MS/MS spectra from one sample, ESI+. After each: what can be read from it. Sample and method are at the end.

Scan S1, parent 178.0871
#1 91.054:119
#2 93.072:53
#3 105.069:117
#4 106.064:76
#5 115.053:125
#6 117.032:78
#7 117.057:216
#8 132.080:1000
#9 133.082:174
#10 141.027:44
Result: Formula candidates: C10H12NO2+ (46% of fragment height). The first would be C10H11NO2 as [M+H]+. Assuming C10H12NO2+: assigned ions: 132.080 C9H10N+, 91.054 C7H7+. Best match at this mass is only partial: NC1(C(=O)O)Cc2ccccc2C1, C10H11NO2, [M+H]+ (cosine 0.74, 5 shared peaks). RT = 245 s

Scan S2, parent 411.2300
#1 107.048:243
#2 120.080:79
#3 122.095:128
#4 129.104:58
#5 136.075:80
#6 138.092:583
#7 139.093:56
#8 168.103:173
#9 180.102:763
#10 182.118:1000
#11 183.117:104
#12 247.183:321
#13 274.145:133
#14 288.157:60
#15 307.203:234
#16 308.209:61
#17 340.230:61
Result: Low-mass fragments fit 129.104 C6H13N2O+, 120.080 C8H10N+. RT = 254 s

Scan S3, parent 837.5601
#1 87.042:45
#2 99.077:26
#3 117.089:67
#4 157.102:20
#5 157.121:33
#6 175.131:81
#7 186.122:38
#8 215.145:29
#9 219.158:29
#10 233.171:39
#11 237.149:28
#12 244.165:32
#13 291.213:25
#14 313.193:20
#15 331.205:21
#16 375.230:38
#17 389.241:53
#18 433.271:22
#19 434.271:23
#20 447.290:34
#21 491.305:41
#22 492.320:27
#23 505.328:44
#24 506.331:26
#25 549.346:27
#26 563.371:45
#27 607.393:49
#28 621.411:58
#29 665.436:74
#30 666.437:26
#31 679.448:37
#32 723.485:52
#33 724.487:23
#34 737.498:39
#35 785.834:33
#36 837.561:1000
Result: Low-mass fragments fit 157.102 C12H13+. RT = 610 s

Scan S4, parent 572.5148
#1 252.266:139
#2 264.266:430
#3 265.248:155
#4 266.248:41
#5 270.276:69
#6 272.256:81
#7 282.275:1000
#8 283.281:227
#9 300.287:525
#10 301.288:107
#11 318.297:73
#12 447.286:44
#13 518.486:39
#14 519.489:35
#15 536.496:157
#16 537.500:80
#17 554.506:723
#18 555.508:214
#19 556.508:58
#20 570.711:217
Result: Mass differences fit H2O to 554.506, 2 H2O to 536.496. RT = 630 s

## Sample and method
Source: Rattus norvegicus
Acquired on: impact
Sample: method: C18 reversed-phase UHPLC, positive mode, Bruker maXis Impact; material: cecal content
